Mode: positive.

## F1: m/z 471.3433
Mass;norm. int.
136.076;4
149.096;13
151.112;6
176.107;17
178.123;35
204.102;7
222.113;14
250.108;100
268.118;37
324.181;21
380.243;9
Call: Best ion formula, uncertain: C25H47N2O6+. Another ion of the same compound would help confirm this. tR 10.1 min.
Annotated peaks: 136.076 C8H10NO+ | 149.096 C10H13O+ | 151.112 C10H15O+ | 176.107 C11H14NO+ | 178.123 C11H16NO+ | 204.102 C12H14NO2+ | 222.113 C12H16NO3+ | 250.108 C13H16NO4+

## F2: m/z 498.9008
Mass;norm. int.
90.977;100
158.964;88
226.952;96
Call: Likely salt cluster ion: C7H3O10F6Na6+. tR 10.4 min.

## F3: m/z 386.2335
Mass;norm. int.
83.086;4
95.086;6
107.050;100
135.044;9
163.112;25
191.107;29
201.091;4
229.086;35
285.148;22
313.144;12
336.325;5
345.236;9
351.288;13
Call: C23H32NO4+; most likely C23H28O4 as [M+NH4]+. No structure assigned. Class: Benzene and substituted derivatives. tR 10.0 min.
Annotated peaks: 83.086 C6H11+ | 95.086 C7H11+ | 107.050 C7H7O+ | 135.044 C8H7O2+ | 163.112 C11H15O+ | 191.107 C12H15O2+ | 201.091 C13H13O2+ | 229.086 C14H13O3+ | 313.144 C19H21O4+
Chance of each structure for C23H28O4 [M+NH4]+: CC(C)(C)c1cc(C=O)cc(Cc2cc(C=O)cc(C(C)(C)C)c2O)c1O: 12% | CC(C)(C)c1cc(Cc2ccc(OC=O)c(C(C)(C)C)c2)ccc1OC=O (in silico): 3% | other: 85%

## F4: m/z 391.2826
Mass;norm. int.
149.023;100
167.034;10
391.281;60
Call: Best ion formula, uncertain: C22H40NaO4+. A better scan would help confirm this. tR 10.1 min.

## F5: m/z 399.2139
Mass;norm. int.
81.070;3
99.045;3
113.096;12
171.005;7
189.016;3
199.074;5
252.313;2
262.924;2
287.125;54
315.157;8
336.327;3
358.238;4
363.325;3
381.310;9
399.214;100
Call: Best ion formula, uncertain: C22H32NaO5+. Another ion of the same compound would help confirm this. tR 10.0 min.
Annotated peaks: 81.070 C6H9+ | 99.045 C5H7O2+ | 113.096 C7H13O+ | 189.016 C8H6NaO4+ | 199.074 C11H12NaO2+ | 287.125 C15H20NaO4+ | 315.157 C17H24NaO4+ | 399.214 C22H32NaO5+ (precursor)

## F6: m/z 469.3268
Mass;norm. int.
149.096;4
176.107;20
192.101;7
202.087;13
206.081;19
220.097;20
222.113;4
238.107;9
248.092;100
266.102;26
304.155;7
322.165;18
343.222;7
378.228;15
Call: C25H45N2O6+; most likely C25H41NO6 as [M+NH4]+. No structure assigned. tR 10.2 min.
Annotated peaks: 149.096 C10H13O+ | 176.107 C11H14NO+ | 192.101 C11H14NO2+ | 202.087 C12H12NO2+ | 206.081 C11H12NO3+ | 220.097 C12H14NO3+ | 222.113 C12H16NO3+ | 238.107 C12H16NO4+ | 248.092 C13H14NO4+

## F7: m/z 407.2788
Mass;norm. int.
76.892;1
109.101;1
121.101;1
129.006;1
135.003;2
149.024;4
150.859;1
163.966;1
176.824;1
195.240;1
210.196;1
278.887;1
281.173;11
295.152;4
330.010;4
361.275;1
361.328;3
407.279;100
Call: Formula: undetermined. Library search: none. tR 10.3 min.

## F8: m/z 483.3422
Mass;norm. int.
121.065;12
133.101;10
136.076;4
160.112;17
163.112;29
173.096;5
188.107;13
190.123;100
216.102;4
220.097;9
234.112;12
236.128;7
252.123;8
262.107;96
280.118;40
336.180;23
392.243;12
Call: Formula: undetermined. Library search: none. tR 10.3 min.

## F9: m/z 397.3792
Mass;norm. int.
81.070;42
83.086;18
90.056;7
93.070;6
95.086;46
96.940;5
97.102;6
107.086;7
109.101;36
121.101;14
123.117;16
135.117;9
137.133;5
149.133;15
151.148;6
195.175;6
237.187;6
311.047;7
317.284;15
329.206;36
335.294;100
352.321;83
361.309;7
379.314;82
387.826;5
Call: Best ion formula, uncertain: C24H49N2O2+. Another ion of the same compound would help confirm this. tR 10.1 min.
Annotated peaks: 81.070 C6H9+ | 83.086 C6H11+ | 90.056 C3H8NO2+ | 93.070 C7H9+ | 95.086 C7H11+ | 97.102 C7H13+ | 107.086 C8H11+ | 109.101 C8H13+ | 121.101 C9H13+ | 123.117 C9H15+ | 135.117 C10H15+ | 137.133 C10H17+ | 149.133 C11H17+ | 151.148 C11H19+ | 195.175 C13H23O+ | 352.321 C22H42NO2+

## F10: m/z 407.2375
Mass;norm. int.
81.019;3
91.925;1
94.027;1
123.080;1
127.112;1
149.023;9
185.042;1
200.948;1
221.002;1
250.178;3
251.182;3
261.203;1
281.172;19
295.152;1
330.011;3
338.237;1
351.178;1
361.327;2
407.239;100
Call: Formula: undetermined. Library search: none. tR 10.2 min.

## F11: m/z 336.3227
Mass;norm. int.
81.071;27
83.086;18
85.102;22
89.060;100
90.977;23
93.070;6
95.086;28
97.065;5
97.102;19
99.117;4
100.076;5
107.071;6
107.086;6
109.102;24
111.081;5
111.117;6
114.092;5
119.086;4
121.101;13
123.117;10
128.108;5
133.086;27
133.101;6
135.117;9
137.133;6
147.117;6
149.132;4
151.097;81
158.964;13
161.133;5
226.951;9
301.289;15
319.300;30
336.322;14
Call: Formula: undetermined. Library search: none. tR 9.9 min.

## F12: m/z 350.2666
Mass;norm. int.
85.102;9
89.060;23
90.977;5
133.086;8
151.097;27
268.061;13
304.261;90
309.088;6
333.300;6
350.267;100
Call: Mass differences fit CH2O2 to 304.261. Formula: undetermined. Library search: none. tR 9.9 min.

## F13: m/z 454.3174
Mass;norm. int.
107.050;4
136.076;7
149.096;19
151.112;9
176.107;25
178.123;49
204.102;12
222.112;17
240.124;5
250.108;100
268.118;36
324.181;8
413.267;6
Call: Ranked ion formulas (unconfirmed): C25H44NO6+ (score 0.13, explains 69%). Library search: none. tR 10.1 min.

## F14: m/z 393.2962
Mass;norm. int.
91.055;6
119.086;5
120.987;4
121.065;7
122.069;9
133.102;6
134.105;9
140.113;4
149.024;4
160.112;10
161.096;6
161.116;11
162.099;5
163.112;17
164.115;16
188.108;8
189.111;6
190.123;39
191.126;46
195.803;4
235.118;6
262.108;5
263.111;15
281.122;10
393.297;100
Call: Formula: undetermined. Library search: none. tR 10.2 min.

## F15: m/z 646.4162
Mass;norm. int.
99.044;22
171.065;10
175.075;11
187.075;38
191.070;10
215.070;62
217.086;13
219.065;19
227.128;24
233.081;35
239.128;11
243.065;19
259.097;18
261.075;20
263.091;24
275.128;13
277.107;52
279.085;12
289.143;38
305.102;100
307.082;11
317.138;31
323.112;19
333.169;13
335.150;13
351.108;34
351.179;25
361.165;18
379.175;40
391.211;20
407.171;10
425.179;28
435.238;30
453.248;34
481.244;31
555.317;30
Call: Formula: undetermined. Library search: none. tR 10.3 min.

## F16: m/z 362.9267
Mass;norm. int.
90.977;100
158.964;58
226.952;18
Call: Reads as inorganic or metal-containing ion. tR 10.2 min.

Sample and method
Source: Mus musculus
Mass spectrometer: Q Exactive
Preparation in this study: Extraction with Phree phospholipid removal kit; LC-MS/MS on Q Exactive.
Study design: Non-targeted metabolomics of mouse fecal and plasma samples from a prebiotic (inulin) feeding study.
Sample: treatment: inulin prebiotic; extract: Phree phospholipid removal kit; material: plasma
Project: Plasma and Fecal Samples
Keywords: metabolomics, plasma
